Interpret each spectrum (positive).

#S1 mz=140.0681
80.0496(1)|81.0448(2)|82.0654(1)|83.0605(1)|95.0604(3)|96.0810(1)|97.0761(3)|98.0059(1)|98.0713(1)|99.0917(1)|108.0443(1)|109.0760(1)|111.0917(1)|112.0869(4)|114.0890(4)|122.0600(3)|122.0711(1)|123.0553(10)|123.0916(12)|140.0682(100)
The ion is C5H11NNaO2+. Another ion of the same compound would help confirm this. Retention time: 0.3 min.

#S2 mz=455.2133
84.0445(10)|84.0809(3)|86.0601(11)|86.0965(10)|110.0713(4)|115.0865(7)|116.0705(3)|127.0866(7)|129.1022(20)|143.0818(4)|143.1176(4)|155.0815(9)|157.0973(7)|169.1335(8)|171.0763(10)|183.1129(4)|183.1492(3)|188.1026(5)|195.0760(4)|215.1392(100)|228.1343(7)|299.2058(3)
C20H31N4O8+; most likely C20H30N4O8 as [M+H]+. No structure assigned. Retention time: 1.7 min.
Fragment ions: 228.1343 C10H18N3O3+; 215.1392 C10H19N2O3+; 188.1026 C7H14N3O3+; 183.1129 C9H15N2O2+; 171.0763 C7H11N2O3+; 169.1335 C9H17N2O+; 157.0973 C7H13N2O2+; 155.0815 C7H11N2O2+; 129.1022 C6H13N2O+; 127.0866 C6H11N2O+; 115.0865 C5H11N2O+; 110.0713 C5H8N3+; 86.0965 C5H12N+; 86.0601 C4H8NO+; 84.0445 C4H6NO+

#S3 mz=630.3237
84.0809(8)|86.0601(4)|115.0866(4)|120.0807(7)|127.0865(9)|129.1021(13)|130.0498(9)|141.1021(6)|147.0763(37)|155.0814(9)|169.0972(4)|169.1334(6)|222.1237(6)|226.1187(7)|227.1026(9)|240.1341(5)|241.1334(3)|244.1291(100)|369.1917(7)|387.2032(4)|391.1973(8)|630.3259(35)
C30H44N7O8+; most likely C30H43N7O8 as [M+H]+. No structure assigned. A better scan would help confirm this. Retention time: 1.8 min.
Candidates for C30H43N7O8 [M+H]+, with the chance of each: NCCCCC(NC(=O)C1CCC(=O)N1)C(=O)NC(Cc1ccccc1)C(=O)N1CCCC1C(=O)NC(CCC(N)=O)C(=O)O (in silico) (21%); other (79%)
Fragment ions: 630.3259 C30H44N7O8+ (precursor); 391.1973 C19H27N4O5+; 244.1291 C10H18N3O4+; 240.1341 C11H18N3O3+; 227.1026 C10H15N2O4+; 226.1187 C10H16N3O3+; 222.1237 C11H16N3O2+; 169.1334 C9H17N2O+; 169.0972 C8H13N2O2+; 155.0814 C7H11N2O2+; 147.0763 C5H11N2O3+; 141.1021 C7H13N2O+; 130.0498 C5H8NO3+; 129.1021 C6H13N2O+; 127.0865 C6H11N2O+; 120.0807 C8H10N+; 115.0866 C5H11N2O+; 84.0809 C5H10N+

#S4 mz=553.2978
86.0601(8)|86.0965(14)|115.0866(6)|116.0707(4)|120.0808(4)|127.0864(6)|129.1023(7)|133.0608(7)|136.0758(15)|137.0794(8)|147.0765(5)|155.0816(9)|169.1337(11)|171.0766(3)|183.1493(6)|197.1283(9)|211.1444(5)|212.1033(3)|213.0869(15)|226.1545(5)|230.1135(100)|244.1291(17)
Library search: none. Ranked ion formulas (unconfirmed): C25H41N6O8+ 0.18. Low-mass fragments fit 169.1337 C9H17N2O+, 155.0816 C7H11N2O2+, 136.0758 C8H10NO+, 129.1023 C6H13N2O+, 127.0864 C6H11N2O+, 115.0866 C5H11N2O+, 86.0965 C5H12N+, 86.0601 C4H8NO+. Retention time: 2.1 min.

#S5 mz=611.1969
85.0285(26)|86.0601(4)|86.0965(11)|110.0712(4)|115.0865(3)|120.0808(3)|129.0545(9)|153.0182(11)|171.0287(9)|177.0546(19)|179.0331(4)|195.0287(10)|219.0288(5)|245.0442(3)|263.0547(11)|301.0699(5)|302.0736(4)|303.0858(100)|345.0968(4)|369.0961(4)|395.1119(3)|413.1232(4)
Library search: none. Formula: undetermined. Low-mass fragments fit 129.0545 C6H9O3+, 86.0965 C5H12N+, 85.0285 C4H5O2+. Retention time: 2.6 min.

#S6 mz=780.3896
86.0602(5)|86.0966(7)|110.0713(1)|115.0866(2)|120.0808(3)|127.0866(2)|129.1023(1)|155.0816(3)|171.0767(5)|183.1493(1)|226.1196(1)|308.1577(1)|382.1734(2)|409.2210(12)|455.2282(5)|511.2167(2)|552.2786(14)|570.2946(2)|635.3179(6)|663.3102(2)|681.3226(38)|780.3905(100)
C37H55N7NaO10+; most likely C37H55N7O10 as [M+Na]+. No structure assigned. A better scan would help confirm this. Retention time: 2.6 min.
Candidates for C37H55N7O10 [M+Na]+, with the chance of each: CC(NC(=O)C(N)C(C)C)C(=O)N1CCCC1C(=O)NC(Cc1ccccc1)C(=O)N1CCCC1C(=O)NC(CCC(=O)O)C(=O)NC(C(=O)O)C(C)C (in silico) (17%); other (83%)
Fragment ions: 780.3905 C37H55N7NaO10+ (precursor); 663.3102 C32H44N6NaO8+; 171.0767 C7H11N2O3+; 155.0816 C7H11N2O2+; 127.0866 C6H11N2O+; 120.0808 C8H10N+; 115.0866 C5H11N2O+; 86.0966 C5H12N+; 86.0602 C4H8NO+

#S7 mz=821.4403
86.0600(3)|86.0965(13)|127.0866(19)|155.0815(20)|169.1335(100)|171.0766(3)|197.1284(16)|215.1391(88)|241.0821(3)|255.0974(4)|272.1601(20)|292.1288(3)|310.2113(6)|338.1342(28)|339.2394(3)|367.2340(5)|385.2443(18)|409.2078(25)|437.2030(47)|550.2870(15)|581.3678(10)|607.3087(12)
C38H61N8O12+; most likely C38H60N8O12 as [M+H]+. No structure assigned. Retention time: 2.6 min.
Candidates for C38H60N8O12 [M+H]+, with the chance of each: CC(C)CC(NC(=O)C(NC(=O)C1CCCN1C(=O)C(CCC(=O)O)NC(=O)C1CCC(=O)N1)C(C)C)C(=O)NCC(=O)N1CCCC1C(=O)NC(C(=O)O)C(C)C (in silico) (20%); other (80%)
Fragment ions: 338.1342 C15H20N3O6+; 272.1601 C12H22N3O4+; 215.1391 C10H19N2O3+; 197.1284 C10H17N2O2+; 169.1335 C9H17N2O+; 155.0815 C7H11N2O2+; 127.0866 C6H11N2O+; 86.0965 C5H12N+

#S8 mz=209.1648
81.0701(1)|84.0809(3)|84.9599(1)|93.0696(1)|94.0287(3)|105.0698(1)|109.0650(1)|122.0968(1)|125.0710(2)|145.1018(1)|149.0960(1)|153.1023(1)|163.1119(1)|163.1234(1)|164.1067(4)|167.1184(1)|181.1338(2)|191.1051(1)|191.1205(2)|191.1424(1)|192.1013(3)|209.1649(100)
Best ion formula, uncertain: C12H21N2O+. Retention time: 2.7 min.
Fragment ions: 209.1649 C12H21N2O+ (precursor); 181.1338 C10H17N2O+; 167.1184 C9H15N2O+; 164.1067 C10H14NO+; 163.1234 C10H15N2+; 163.1119 C11H15O+; 153.1023 C8H13N2O+; 149.0960 C10H13O+; 145.1018 C11H13+; 125.0710 C6H9N2O+; 122.0968 C8H12N+; 109.0650 C7H9O+; 105.0698 C8H9+; 94.0287 C5H4NO+; 93.0696 C7H9+; 84.0809 C5H10N+; 81.0701 C6H9+

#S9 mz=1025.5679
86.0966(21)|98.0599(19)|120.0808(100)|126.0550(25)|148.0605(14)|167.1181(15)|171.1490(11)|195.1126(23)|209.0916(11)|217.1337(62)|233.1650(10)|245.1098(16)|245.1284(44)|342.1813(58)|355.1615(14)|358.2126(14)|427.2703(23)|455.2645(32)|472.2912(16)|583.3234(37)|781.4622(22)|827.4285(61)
Best ion formula, uncertain: C50H77N10O13+. Retention time: 2.7 min.
Fragment ions: 358.2126 C20H28N3O3+; 342.1813 C19H24N3O3+; 245.1284 C14H17N2O2+; 233.1650 C14H21N2O+; 217.1337 C13H17N2O+; 209.0916 C10H13N2O3+; 195.1126 C10H15N2O2+; 171.1490 C9H19N2O+; 167.1181 C9H15N2O+; 148.0605 C5H10NO4+; 126.0550 C6H8NO2+; 120.0808 C8H10N+; 98.0599 C5H8NO+; 86.0966 C5H12N+

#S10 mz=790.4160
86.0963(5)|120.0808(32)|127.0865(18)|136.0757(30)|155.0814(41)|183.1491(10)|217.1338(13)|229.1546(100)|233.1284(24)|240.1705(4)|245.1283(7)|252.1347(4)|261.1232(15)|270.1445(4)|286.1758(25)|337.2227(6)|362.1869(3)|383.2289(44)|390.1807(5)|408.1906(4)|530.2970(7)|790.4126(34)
[M+H]+ of C41H55N7O9; probably CCC(C)C(NC(=O)C1CCCN1C(=O)CNC(=O)C1CCCN1C(=O)C(Cc1ccccc1)NC(=O)C1CCCN1C(=O)C(N)Cc1ccc(O)cc1)C(=O)O or a near isomer. Retention time: 2.8 min.
Candidates for C41H55N7O9 [M+H]+, with the chance of each: CCC(C)C(NC(=O)C1CCCN1C(=O)CNC(=O)C1CCCN1C(=O)C(Cc1ccccc1)NC(=O)C1CCCN1C(=O)C(N)Cc1ccc(O)cc1)C(=O)O (71%); other (29%)
Fragment ions: 790.4126 C41H56N7O9+ (precursor); 530.2970 C27H40N5O6+; 390.1807 C23H24N3O3+; 286.1758 C13H24N3O4+; 270.1445 C12H20N3O4+; 261.1232 C14H17N2O3+; 245.1283 C14H17N2O2+; 233.1284 C13H17N2O2+; 229.1546 C11H21N2O3+; 217.1338 C13H17N2O+; 183.1491 C10H19N2O+; 155.0814 C7H11N2O2+; 136.0757 C8H10NO+; 127.0865 C6H11N2O+; 120.0808 C8H10N+; 86.0963 C5H12N+

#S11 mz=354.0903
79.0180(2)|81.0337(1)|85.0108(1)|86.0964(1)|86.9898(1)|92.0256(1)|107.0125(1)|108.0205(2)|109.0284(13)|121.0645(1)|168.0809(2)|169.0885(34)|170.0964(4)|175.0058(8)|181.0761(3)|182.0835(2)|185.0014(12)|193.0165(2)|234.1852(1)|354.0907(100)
[M+H]+ of C18H15N3O3S; a weak lead is 3-[(4-anilinophenyl)diazenyl]benzene-1-sulfonic acid, O=S(=O)(O)c1cccc(N=Nc2ccc(Nc3ccccc3)cc2)c1 or something close to it. Retention time: 3.7 min.
Candidates for C18H15N3O3S [M+H]+, with the chance of each: 3-[(4-anilinophenyl)diazenyl]benzene-1-sulfonic acid, O=S(=O)(O)c1cccc(N=Nc2ccc(Nc3ccccc3)cc2)c1 (34%); 4-[(4-anilinophenyl)diazenyl]benzenesulfonic acid, O=S(=O)(O)c1ccc(N=Nc2ccc(Nc3ccccc3)cc2)cc1 (34%); other (32%)
Fragment ions: 354.0907 C18H16N3O3S+ (precursor); 185.0014 C6H5N2O3S+; 181.0761 C12H9N2+; 170.0964 C12H12N+; 169.0885 C12H11N+•; 109.0284 C6H5O2+; 79.0180 C5H3O+

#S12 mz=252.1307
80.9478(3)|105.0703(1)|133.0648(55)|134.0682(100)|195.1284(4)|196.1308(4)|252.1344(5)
Best ion formula, uncertain: C14H19O4+. The selected precursor is its M+1 isotope peak. Retention time: 5.1 min.

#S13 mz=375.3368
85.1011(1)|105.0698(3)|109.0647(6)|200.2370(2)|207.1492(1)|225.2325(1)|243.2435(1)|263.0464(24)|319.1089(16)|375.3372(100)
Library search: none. Formula: undetermined. Low-mass fragments fit 109.0647 C7H9O+, 105.0698 C8H9+. Retention time: 6.1 min.

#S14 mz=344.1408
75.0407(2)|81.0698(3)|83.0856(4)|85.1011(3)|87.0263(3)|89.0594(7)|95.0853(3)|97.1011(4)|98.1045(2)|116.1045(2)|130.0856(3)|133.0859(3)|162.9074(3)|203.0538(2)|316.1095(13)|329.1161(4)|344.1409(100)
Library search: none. Formula: undetermined. Precursor loses C2H4 to 316.1095. Low-mass fragments fit 133.0859 C6H13O3+, 97.1011 C7H13+, 95.0853 C7H11+, 89.0594 C4H9O2+, 85.1011 C6H13+, 83.0856 C6H11+, 81.0698 C6H9+. Retention time: 7.1 min.

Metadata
Source: Homo sapiens
Instrument: Q Exactive
Study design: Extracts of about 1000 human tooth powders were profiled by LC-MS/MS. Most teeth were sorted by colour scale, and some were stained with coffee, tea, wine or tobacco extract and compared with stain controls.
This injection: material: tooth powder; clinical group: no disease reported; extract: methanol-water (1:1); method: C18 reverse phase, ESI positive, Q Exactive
Project: phase2 1000 teeth
